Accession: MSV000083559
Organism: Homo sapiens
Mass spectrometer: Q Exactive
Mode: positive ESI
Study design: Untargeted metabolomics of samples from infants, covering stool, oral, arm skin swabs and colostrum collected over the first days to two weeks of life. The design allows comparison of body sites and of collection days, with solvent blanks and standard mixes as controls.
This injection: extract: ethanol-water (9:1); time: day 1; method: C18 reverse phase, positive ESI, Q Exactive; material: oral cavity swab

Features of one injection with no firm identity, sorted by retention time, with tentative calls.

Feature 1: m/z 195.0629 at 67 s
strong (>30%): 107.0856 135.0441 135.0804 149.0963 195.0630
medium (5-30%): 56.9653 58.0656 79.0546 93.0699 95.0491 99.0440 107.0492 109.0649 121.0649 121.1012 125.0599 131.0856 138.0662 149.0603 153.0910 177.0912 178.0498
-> Ion formula probably C8H12NaO4+. A better scan would help confirm this.

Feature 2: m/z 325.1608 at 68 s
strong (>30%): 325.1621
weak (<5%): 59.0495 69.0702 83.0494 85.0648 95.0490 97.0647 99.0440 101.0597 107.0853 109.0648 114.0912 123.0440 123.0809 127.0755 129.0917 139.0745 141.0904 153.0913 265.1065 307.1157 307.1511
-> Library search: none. No formula scored well. Losses from the precursor: H2O to 307.1511. Small ions: 129.0917 C7H13O2+, 127.0755 C7H11O2+, 107.0853 C8H11+, 83.0494 C5H7O+, 69.0702 C5H9+, 59.0495 C3H7O+.

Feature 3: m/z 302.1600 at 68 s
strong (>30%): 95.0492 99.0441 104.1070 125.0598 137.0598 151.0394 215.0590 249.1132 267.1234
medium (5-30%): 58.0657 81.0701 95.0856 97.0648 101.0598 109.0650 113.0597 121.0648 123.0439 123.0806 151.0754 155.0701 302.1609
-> Ion formula probably C14H24NO6+.
Peak assignments: 58.0657 = C3H8N+; 81.0701 = C6H9+; 95.0492 = C6H7O+; 95.0856 = C7H11+; 97.0648 = C6H9O+; 99.0441 = C5H7O2+; 101.0598 = C5H9O2+; 104.1070 = C5H14NO+; 109.0650 = C7H9O+; 113.0597 = C6H9O2+; 121.0648 = C8H9O+; 123.0439 = C7H7O2+; 125.0598 = C7H9O2+; 137.0598 = C8H9O2+; 151.0394 = C8H7O3+; 151.0754 = C9H11O2+; 155.0701 = C8H11O3+; 249.1132 = C14H17O4+ (loss of 2 H2O + NH3); 267.1234 = C14H19O5+ (loss of H2O + NH3); 302.1609 = C14H24NO6+ precursor

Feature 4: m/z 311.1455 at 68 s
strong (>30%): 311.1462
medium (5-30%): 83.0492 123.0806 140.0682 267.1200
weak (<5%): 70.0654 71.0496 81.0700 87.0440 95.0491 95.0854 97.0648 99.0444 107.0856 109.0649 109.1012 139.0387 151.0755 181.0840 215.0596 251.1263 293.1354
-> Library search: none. No formula scored well. Losses from the precursor: H2O to 293.1354. Small ions: 109.1012 C8H13+, 107.0856 C8H11+, 99.0444 C5H7O2+, 95.0854 C7H11+, 87.0440 C4H7O2+, 81.0700 C6H9+, 71.0496 C4H7O+, 70.0654 C4H8N+. Often a marker: 70.0654 (proline immonium); isomers are possible.

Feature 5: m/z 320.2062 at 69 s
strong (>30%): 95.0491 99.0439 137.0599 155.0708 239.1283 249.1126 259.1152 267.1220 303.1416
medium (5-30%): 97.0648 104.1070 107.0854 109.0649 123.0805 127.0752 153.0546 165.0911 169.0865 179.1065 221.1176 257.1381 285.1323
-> Ion formula probably C15H30NO6+. Another ion of the same compound would help confirm this.
Peak assignments: 95.0491 = C6H7O+; 97.0648 = C6H9O+; 99.0439 = C5H7O2+; 107.0854 = C8H11+; 109.0649 = C7H9O+; 127.0752 = C7H11O2+; 137.0599 = C8H9O2+; 153.0546 = C8H9O3+; 155.0708 = C8H11O3+; 165.0911 = C10H13O2+; 169.0865 = C9H13O3+; 221.1176 = C13H17O3+ (loss of C2H13NO3); 239.1283 = C13H19O4+ (loss of C2H11NO2); 257.1381 = C13H21O5+ (loss of C2H9NO)

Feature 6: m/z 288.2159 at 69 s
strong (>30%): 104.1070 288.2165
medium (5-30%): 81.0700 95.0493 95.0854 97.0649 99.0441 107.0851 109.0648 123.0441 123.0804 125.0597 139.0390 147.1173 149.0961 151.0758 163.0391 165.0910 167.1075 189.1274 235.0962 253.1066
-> Ion formula probably C15H30NO4+. A better scan would help confirm this.
Peak assignments: 81.0700 = C6H9+; 95.0493 = C6H7O+; 95.0854 = C7H11+; 97.0649 = C6H9O+; 99.0441 = C5H7O2+; 104.1070 = C5H14NO+; 107.0851 = C8H11+; 109.0648 = C7H9O+; 123.0441 = C7H7O2+; 125.0597 = C7H9O2+; 139.0390 = C7H7O3+; 147.1173 = C11H15+; 151.0758 = C9H11O2+; 189.1274 = C13H17O+ (loss of C2H13NO3); 288.2165 = C15H30NO4+ precursor

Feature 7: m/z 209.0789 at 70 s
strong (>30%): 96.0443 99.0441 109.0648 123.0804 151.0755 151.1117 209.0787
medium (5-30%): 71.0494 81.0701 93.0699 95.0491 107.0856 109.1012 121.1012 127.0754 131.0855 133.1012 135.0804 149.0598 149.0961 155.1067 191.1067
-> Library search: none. No formula scored well. Small ions: 131.0855 C10H11+, 109.1012 C8H13+, 107.0856 C8H11+, 93.0699 C7H9+, 81.0701 C6H9+, 71.0494 C4H7O+.

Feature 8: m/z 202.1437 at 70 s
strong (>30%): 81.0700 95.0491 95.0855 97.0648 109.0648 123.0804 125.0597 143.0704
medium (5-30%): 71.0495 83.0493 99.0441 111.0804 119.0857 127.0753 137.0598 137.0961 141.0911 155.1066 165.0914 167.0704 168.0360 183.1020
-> Ion C10H20NO3+, likely [M+NH4]+ of C10H16O3; structure open.
Peak assignments: 71.0495 = C4H7O+; 81.0700 = C6H9+; 83.0493 = C5H7O+; 95.0491 = C6H7O+; 95.0855 = C7H11+; 97.0648 = C6H9O+; 99.0441 = C5H7O2+; 109.0648 = C7H9O+ (loss of C3H11NO2); 111.0804 = C7H11O+ (loss of C3H9NO2); 119.0857 = C9H11+ (loss of CH9NO3); 125.0597 = C7H9O2+ (loss of C3H11NO); 127.0753 = C7H11O2+ (loss of C3H9NO); 137.0961 = C9H13O+ (loss of CH7NO2); 141.0911 = C8H13O2+ (loss of C2H7NO); 143.0704 = C7H11O3+ (loss of C3H9N); 155.1066 = C9H15O2+ (loss of CH5NO)
